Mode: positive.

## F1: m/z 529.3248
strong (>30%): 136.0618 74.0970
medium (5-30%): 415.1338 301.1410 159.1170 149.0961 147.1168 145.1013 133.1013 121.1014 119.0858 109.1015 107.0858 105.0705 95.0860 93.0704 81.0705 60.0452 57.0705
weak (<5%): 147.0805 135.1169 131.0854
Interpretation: Fragments with one fitting formula: 149.0961 C10H13O+, 119.0858 C9H11+, 109.1015 C8H13+, 107.0858 C8H11+, 105.0705 C8H9+, 95.0860 C7H11+, 93.0704 C7H9+. No confident formula. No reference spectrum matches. Observed at 8.7 min.

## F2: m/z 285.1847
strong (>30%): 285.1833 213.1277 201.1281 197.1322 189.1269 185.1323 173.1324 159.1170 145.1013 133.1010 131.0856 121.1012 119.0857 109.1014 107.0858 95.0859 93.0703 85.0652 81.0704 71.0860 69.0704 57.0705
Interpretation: Fragments with one fitting formula: 119.0857 C9H11+, 109.1014 C8H13+, 107.0858 C8H11+, 95.0859 C7H11+, 93.0703 C7H9+, 85.0652 C5H9O+, 81.0704 C6H9+, 71.0860 C5H11+. No confident formula. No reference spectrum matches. Observed at 8.7 min.

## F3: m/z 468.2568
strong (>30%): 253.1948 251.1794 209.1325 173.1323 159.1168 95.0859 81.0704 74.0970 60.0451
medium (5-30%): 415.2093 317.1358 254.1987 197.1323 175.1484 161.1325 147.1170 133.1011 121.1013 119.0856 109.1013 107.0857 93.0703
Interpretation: Tentative composition C22H39NNaO8+. This ion alone may not settle the call. Observed at 8.7 min.
Peak formulas, by exact mass: m/z 253.1948 C19H25+; m/z 251.1794 C19H23+; m/z 209.1325 C16H17+; m/z 197.1323 C15H17+; m/z 175.1484 C13H19+; m/z 161.1325 C12H17+; m/z 119.0856 C9H11+; m/z 109.1013 C8H13+; m/z 107.0857 C8H11+; m/z 95.0859 C7H11+; m/z 93.0703 C7H9+; m/z 81.0704 C6H9+; m/z 74.0970 C4H12N+; m/z 60.0451 C2H6NO+

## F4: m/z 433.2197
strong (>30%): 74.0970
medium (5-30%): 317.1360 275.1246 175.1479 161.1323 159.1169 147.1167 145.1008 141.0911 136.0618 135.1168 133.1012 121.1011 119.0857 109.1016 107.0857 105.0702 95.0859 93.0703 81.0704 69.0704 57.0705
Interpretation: Tentative composition C22H34NaO7+. This ion alone may not settle the call. Much of the strong signal is not assigned to this ion. Observed at 8.7 min.

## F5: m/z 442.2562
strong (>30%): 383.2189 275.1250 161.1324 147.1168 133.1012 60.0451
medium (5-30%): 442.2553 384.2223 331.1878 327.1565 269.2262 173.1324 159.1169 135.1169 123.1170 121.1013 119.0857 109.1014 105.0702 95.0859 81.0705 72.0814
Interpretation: Fragments with one fitting formula: 161.1324 C12H17+, 119.0857 C9H11+, 109.1014 C8H13+, 105.0702 C8H9+, 95.0859 C7H11+, 81.0705 C6H9+. Tentative formulas, best first: C19H41NO8P+, score 0.42. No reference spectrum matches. Observed at 8.7 min.

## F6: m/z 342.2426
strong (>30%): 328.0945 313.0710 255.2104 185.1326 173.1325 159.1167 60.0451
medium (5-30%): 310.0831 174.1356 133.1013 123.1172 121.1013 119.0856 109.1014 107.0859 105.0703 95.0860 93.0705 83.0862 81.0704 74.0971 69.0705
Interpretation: C22H32NO2+; most likely C22H31NO2 as [M+H]+. No structure assigned. Class: Prenol lipids. Observed at 8.7 min.
Candidates for C22H31NO2 [M+H]+, with the chance of each: CC(=O)NC(=O)C1(C)CCCC2(C)c3ccc(C(C)C)cc3CCC12 (in silico): 0.12; not listed: 0.88
Peak formulas, by exact mass: m/z 255.2104 C19H27+ (C3H5NO2 lost); m/z 185.1326 C14H17+; m/z 119.0856 C9H11+; m/z 109.1014 C8H13+; m/z 107.0859 C8H11+; m/z 105.0703 C8H9+; m/z 95.0860 C7H11+; m/z 93.0705 C7H9+; m/z 83.0862 C6H11+; m/z 81.0704 C6H9+; m/z 74.0971 C4H12N+; m/z 69.0705 C5H9+; m/z 60.0451 C2H6NO+

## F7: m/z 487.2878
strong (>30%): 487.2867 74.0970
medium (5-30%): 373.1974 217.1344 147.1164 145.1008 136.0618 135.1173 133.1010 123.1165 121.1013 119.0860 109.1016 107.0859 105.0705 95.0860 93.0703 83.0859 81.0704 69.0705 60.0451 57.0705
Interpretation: Fragments with one fitting formula: 119.0860 C9H11+, 109.1016 C8H13+, 107.0859 C8H11+, 105.0705 C8H9+, 95.0860 C7H11+, 93.0703 C7H9+, 83.0859 C6H11+, 81.0704 C6H9+. No confident formula. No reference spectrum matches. Observed at 8.7 min.

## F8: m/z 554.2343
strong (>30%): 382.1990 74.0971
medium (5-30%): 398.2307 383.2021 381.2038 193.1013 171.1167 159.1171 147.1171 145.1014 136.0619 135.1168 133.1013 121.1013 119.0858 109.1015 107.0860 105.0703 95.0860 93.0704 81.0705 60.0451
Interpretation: Fragments with one fitting formula: 119.0858 C9H11+, 109.1015 C8H13+, 107.0860 C8H11+, 105.0703 C8H9+, 95.0860 C7H11+, 93.0704 C7H9+. No confident formula. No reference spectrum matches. Observed at 8.7 min.

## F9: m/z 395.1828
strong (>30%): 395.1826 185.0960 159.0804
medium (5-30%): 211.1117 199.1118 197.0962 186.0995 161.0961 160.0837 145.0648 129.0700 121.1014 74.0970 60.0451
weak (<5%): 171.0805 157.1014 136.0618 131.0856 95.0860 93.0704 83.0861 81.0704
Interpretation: C22H28NaO5+; most likely C22H28O5 as [M+Na]+. No structure assigned. Observed at 8.7 min.
Peak formulas, by exact mass: m/z 395.1826 precursor; m/z 211.1117 C15H15O+; m/z 199.1118 C14H15O+; m/z 197.0962 C14H13O+; m/z 185.0960 C13H13O+; m/z 171.0805 C12H11O+; m/z 161.0961 C11H13O+; m/z 159.0804 C11H11O+; m/z 145.0648 C10H9O+; m/z 129.0700 C10H9+; m/z 93.0704 C7H9+

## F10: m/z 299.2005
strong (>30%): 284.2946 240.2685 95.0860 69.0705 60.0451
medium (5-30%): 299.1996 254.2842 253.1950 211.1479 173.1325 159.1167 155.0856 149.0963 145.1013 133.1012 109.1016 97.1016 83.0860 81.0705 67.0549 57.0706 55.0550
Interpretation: Ion formula C20H27O2+; adduct and structure open. A better scan would help confirm this. Observed at 8.8 min.
Candidates for C20H28O3 [M+H-H2O]+, with the chance of each: CC(C)(O)c1ccc2c(c1)CCC1C(C)(C(=O)O)CCCC21C: 0.12; CC(C)c1ccc2c(c1)C(O)CC1C(C)(C(=O)O)CCCC21C: 0.05; not listed: 0.83
Peak formulas, by exact mass: m/z 299.1996 precursor; m/z 253.1950 C19H25+ (CH2O2 lost); m/z 211.1479 C16H19+ (C4H8O2 lost); m/z 155.0856 C12H11+; m/z 149.0963 C10H13O+; m/z 109.1016 C8H13+; m/z 97.1016 C7H13+; m/z 95.0860 C7H11+; m/z 83.0860 C6H11+; m/z 81.0705 C6H9+; m/z 69.0705 C5H9+; m/z 67.0549 C5H7+; m/z 57.0706 C4H9+; m/z 55.0550 C4H7+

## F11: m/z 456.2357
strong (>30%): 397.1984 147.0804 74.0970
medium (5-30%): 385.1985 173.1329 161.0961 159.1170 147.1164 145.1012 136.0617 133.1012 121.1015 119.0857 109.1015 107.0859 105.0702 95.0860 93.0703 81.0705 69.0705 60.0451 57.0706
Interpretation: Tentative composition C24H35NNaO6+. This ion alone may not settle the call. Observed at 8.8 min.
Peak formulas, by exact mass: m/z 397.1984 C22H30NaO5+ (C2H5NO lost); m/z 385.1985 C21H30NaO5+ (C3H5NO lost); m/z 161.0961 C11H13O+; m/z 147.0804 C10H11O+; m/z 119.0857 C9H11+; m/z 109.1015 C8H13+; m/z 107.0859 C8H11+; m/z 105.0702 C8H9+; m/z 95.0860 C7H11+; m/z 93.0703 C7H9+; m/z 81.0705 C6H9+; m/z 74.0970 C4H12N+; m/z 69.0705 C5H9+; m/z 60.0451 C2H6NO+; m/z 57.0706 C4H9+

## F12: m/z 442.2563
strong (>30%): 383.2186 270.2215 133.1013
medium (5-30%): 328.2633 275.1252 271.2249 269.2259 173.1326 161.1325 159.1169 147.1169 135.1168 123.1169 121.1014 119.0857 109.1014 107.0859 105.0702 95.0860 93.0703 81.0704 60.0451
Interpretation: Fragments with one fitting formula: 161.1325 C12H17+, 119.0857 C9H11+, 109.1014 C8H13+, 107.0859 C8H11+, 105.0702 C8H9+, 95.0860 C7H11+, 93.0703 C7H9+, 81.0704 C6H9+. No confident formula. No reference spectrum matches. Observed at 8.8 min.

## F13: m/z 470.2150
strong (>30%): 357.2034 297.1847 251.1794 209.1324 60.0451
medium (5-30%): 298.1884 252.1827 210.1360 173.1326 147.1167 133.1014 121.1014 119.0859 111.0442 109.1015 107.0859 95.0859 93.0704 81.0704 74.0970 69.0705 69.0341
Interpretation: Fragments with one fitting formula: 119.0859 C9H11+, 111.0442 C6H7O2+, 109.1015 C8H13+, 107.0859 C8H11+, 95.0859 C7H11+, 93.0704 C7H9+, 81.0704 C6H9+, 69.0341 C4H5O+. No confident formula. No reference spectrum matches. Observed at 8.8 min.

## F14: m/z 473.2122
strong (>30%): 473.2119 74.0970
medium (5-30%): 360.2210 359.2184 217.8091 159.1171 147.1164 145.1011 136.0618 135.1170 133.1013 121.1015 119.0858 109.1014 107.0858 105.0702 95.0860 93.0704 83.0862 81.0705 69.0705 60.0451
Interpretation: Fragments with one fitting formula: 119.0858 C9H11+, 109.1014 C8H13+, 107.0858 C8H11+, 105.0702 C8H9+, 95.0860 C7H11+, 93.0704 C7H9+. No confident formula. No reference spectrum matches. Observed at 8.8 min.

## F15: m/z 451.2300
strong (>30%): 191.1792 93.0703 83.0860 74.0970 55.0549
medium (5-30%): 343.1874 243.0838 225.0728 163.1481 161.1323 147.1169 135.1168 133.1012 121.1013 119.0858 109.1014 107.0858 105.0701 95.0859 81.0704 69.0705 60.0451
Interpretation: Fragments with one fitting formula: 163.1481 C12H19+, 161.1323 C12H17+, 119.0858 C9H11+, 109.1014 C8H13+, 107.0858 C8H11+, 105.0701 C8H9+, 95.0859 C7H11+, 93.0703 C7H9+, 83.0860 C6H11+, 81.0704 C6H9+, 74.0970 C4H12N+. No confident formula. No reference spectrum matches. Observed at 8.8 min.

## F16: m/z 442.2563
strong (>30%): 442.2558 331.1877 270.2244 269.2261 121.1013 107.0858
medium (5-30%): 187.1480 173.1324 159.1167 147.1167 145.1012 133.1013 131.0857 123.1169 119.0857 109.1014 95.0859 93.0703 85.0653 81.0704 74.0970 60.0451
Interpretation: Tentative composition C24H37NNaO5+. This ion alone may not settle the call. Observed at 8.9 min.
Peak formulas, by exact mass: m/z 442.2558 precursor; m/z 331.1877 C18H28NaO4+; m/z 269.2261 C20H29+; m/z 187.1480 C14H19+; m/z 119.0857 C9H11+; m/z 109.1014 C8H13+; m/z 107.0858 C8H11+; m/z 95.0859 C7H11+; m/z 93.0703 C7H9+; m/z 85.0653 C5H9O+; m/z 81.0704 C6H9+; m/z 74.0970 C4H12N+; m/z 60.0451 C2H6NO+

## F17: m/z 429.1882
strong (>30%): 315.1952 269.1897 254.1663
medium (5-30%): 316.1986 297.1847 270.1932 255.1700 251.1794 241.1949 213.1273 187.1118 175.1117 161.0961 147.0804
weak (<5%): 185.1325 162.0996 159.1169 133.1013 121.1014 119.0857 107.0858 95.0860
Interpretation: Fragments with one fitting formula: 161.0961 C11H13O+. Tentative formulas, best first: C22H30NaO7+, score 0.23. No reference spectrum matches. Observed at 8.9 min.

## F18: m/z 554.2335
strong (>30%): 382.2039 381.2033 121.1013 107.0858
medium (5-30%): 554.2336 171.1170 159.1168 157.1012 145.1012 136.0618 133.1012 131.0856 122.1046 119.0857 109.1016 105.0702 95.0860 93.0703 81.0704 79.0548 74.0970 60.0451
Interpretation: Fragments with one fitting formula: 119.0857 C9H11+, 109.1016 C8H13+, 107.0858 C8H11+, 105.0702 C8H9+, 95.0860 C7H11+, 93.0703 C7H9+, 81.0704 C6H9+. No confident formula. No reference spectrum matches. Observed at 8.9 min.

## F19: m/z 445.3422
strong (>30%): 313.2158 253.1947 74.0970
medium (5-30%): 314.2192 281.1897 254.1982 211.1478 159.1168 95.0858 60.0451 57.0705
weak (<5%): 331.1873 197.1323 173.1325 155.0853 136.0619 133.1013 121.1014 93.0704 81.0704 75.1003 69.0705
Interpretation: Tentative formulas, best first: C27H45N2O3+, score 0.74. The first would be C27H44N2O3 as [M+H]+. If C27H45N2O3+: main product ions: 313.2158 C21H29O2+, 253.1947 C19H25+, 211.1478 C16H19+, 155.0853 C12H11+, 95.0858 C7H11+, 81.0704 C6H9+, 74.0970 C4H12N+, 60.0451 C2H6NO+, 57.0705 C4H9+. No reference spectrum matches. Observed at 9.0 min.

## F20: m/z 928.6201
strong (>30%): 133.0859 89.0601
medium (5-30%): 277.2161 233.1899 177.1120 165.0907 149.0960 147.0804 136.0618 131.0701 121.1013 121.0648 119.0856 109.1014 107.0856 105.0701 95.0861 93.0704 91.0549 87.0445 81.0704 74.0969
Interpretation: C46H90NO17+; most likely C46H86O17 as [M+NH4]+. No structure assigned. Observed at 9.0 min.
Candidates for C46H86O17 [M+NH4]+, with the chance of each: CC(C)(C)CC(C)(C)c1ccc(OCCOCCOCCOCCOCCOCCOCCOCCOCCOCCOCCOCCOCCOCCOCCOCCO)cc1: 0.32; CCCCCCCCc1ccc(OCCOCCOCCOCCOCCOCCOCCOCCOCCOCCOCCOCCOCCOCCOCCOCCO)cc1: 0.14; not listed: 0.54
Peak formulas, by exact mass: m/z 277.2161 C18H29O2+; m/z 233.1899 C16H25O+; m/z 177.1120 C8H17O4+; m/z 165.0907 C10H13O2+; m/z 149.0960 C10H13O+; m/z 147.0804 C10H11O+; m/z 131.0701 C6H11O3+; m/z 121.0648 C8H9O+; m/z 119.0856 C9H11+; m/z 109.1014 C8H13+; m/z 107.0856 C8H11+; m/z 105.0701 C8H9+; m/z 95.0861 C7H11+; m/z 93.0704 C7H9+; m/z 91.0549 C7H7+; m/z 89.0601 C4H9O2+; m/z 87.0445 C4H7O2+; m/z 81.0704 C6H9+

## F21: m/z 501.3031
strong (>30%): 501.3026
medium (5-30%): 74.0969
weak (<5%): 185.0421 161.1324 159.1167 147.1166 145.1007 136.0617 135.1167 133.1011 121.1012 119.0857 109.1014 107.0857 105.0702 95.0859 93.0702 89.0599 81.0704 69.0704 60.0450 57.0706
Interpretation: Fragments with one fitting formula: 161.1324 C12H17+, 119.0857 C9H11+, 109.1014 C8H13+, 107.0857 C8H11+, 105.0702 C8H9+, 95.0859 C7H11+, 93.0702 C7H9+, 89.0599 C4H9O2+, 81.0704 C6H9+, 74.0969 C4H12N+, 69.0704 C5H9+. No confident formula. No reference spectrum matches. Observed at 9.0 min.

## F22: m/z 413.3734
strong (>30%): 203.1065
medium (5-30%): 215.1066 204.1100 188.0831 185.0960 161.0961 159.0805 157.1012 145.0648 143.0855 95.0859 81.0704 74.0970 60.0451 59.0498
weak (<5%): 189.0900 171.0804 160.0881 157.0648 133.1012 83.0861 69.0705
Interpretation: Tentative formulas, best first: C24H49N2O3+, score 0.57. The first would be C24H48N2O3 as [M+H]+. If C24H49N2O3+: peaks explained: 161.0961 C11H13O+, 159.0805 C11H11O+, 145.0648 C10H9O+, 143.0855 C11H11+, 95.0859 C7H11+, 83.0861 C6H11+, 81.0704 C6H9+, 74.0970 C4H12N+, 69.0705 C5H9+, 60.0451 C2H6NO+, 59.0498 C3H7O+. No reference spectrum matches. Observed at 9.0 min.

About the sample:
Source given for the study: environmental samples
Acquired on: Q Exactive HF
Preparation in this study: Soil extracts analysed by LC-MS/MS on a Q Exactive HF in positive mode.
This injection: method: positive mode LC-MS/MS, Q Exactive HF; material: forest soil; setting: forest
Dataset: Tuebingen Forest Soil Meta-Metabolome
Accession: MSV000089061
